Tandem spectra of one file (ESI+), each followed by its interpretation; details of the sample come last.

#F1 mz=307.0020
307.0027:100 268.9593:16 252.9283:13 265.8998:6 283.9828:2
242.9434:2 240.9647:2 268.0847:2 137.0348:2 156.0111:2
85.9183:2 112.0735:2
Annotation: Ion formula C10H9ClN4NaO2S+; adduct and structure open. This ion alone may not settle the call. Eluted at 173 s.

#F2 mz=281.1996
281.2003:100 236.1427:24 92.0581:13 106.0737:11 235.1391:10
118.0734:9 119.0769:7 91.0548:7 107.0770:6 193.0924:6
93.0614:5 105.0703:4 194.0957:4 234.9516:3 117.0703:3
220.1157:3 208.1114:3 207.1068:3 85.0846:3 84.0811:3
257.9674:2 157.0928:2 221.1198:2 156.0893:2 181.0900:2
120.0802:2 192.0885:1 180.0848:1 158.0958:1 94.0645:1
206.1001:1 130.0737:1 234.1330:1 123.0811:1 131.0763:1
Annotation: Neutral losses: C2H7N to 236.1427. No formula scored well. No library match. Eluted at 263 s.

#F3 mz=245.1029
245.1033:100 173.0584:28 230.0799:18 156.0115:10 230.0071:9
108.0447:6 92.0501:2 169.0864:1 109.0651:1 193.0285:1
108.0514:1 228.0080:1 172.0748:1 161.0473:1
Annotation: No formula scored well. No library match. Eluted at 250 s.

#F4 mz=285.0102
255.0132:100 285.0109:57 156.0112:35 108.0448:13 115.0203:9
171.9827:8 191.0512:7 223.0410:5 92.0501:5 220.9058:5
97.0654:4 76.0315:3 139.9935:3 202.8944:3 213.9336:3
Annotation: No formula scored well. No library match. Eluted at 270 s.

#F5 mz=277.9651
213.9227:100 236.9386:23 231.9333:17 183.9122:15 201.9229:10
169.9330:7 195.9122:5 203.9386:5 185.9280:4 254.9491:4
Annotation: Reads as inorganic or metal-containing ion. Eluted at 238 s.

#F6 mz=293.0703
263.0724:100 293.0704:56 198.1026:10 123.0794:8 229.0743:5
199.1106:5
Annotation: Ion formula probably C12H13N4O3S+. This ion alone may not settle the call. Eluted at 242 s.

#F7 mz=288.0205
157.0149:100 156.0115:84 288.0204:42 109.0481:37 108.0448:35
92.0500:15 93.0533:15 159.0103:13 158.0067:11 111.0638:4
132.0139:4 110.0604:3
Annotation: Ion formula C10H11ClN3O3S+; adduct and structure open. Eluted at 170 s.
Peak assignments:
92.0500: C6H6N+
108.0448: C6H6NO+
156.0115: C6H6NO2S+
159.0103: C4H5N3O2S+•
288.0204: C10H11ClN3O3S+ precursor

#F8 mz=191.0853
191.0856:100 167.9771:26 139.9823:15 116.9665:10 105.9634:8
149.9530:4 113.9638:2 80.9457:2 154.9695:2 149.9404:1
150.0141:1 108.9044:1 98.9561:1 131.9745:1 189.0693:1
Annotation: Ion formula probably C15H11+. May be an in-source fragment. Eluted at 264 s.

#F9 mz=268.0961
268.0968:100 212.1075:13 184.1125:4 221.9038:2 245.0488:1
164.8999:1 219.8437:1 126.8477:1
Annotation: Ion formula probably C16H14NO3+. Eluted at 248 s.
Peak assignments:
184.1125: C13H14N+ loss of C3O3
212.1075: C14H14NO+ loss of C2O2
268.0968: C16H14NO3+ precursor
Structure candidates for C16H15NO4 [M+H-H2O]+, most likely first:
Coumarin 343, O=C(O)c1cc2cc3c4c(c2oc1=O)CCCN4CCC3 30%
not listed 70%

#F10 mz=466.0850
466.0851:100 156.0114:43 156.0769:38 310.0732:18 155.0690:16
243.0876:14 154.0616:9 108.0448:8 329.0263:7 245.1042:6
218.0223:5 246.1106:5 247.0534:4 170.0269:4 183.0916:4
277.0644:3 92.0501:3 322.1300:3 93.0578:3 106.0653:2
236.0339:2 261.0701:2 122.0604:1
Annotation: [M+H]+ of C18H19N5O6S2; best candidate, uncertain: COc1cc(NS(=O)(=O)c2ccc(NS(=O)(=O)c3ccc(N)cc3)cc2)nc(OC)n1. Class: Benzene and substituted derivatives. Eluted at 285 s.
Peak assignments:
92.0501: C6H6N+
106.0653: C7H8N+
108.0448: C6H6NO+
154.0616: C6H8N3O2+
155.0690: C6H9N3O2+•
156.0114: C6H6NO2S+
156.0769: C6H10N3O2+
170.0269: C7H8NO2S+
245.1042: C12H13N4O2+
466.0851: C18H20N5O6S2+ precursor
Structure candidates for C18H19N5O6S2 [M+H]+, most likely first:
COc1cc(NS(=O)(=O)c2ccc(NS(=O)(=O)c3ccc(N)cc3)cc2)nc(OC)n1 63%
COc1ncnc(NS(=O)(=O)c2ccc(NS(=O)(=O)c3ccc(N)cc3)cc2)c1OC 8%
not listed 29%

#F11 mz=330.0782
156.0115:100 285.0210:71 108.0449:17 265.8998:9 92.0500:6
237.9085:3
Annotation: Neutral losses: C2H7N to 285.0210. No formula scored well. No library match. Eluted at 168 s.

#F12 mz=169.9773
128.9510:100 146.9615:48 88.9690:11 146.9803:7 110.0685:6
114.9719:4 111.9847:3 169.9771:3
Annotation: Reads as inorganic or metal-containing ion. Eluted at 189 s.

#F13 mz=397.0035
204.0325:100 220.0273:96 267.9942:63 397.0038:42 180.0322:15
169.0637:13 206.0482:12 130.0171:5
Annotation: C14H11Cl2N6O2S+; most likely C14H10Cl2N6O2S as [M+H]+. No structure assigned. Class: Benzene and substituted derivatives. Eluted at 276 s.
Peak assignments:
130.0171: C4H5ClN3+
180.0322: C8H7ClN3+
206.0482: C10H9ClN3+
220.0273: C10H7ClN3O+
397.0038: C14H11Cl2N6O2S+ precursor

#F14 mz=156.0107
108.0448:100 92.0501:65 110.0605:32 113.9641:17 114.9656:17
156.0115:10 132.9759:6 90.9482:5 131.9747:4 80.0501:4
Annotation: Likely Sulfanilic acid, Nc1ccc(S(=O)(=O)O)cc1 or a close isomer (C6H7NO3S, [M+H-H2O]+). Eluted at 169 s.
Peak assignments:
92.0501: C6H6N+ loss of O2S
108.0448: C6H6NO+ loss of OS
113.9641: C3NO2S+ loss of C3H6
156.0115: C6H6NO2S+ precursor
Structure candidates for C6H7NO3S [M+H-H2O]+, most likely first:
Sulfanilic acid, Nc1ccc(S(=O)(=O)O)cc1 42%
not listed 58%

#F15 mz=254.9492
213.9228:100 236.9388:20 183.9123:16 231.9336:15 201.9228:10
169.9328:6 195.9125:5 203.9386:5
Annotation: Reads as inorganic or metal-containing ion. Eluted at 193 s.

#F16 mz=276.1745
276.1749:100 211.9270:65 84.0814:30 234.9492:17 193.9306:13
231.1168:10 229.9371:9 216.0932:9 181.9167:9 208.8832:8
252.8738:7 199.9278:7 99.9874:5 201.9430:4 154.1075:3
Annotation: Ion formula probably C20H22N+. The call may need more than this one scan. Eluted at 248 s.

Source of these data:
MS platform: Q Exactive
Preparation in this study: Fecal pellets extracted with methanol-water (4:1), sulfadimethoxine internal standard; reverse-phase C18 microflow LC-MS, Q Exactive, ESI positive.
Run type: pooled QC
Method: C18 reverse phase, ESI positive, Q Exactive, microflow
Study: 09182020 Mouse diet study microflow
Keywords: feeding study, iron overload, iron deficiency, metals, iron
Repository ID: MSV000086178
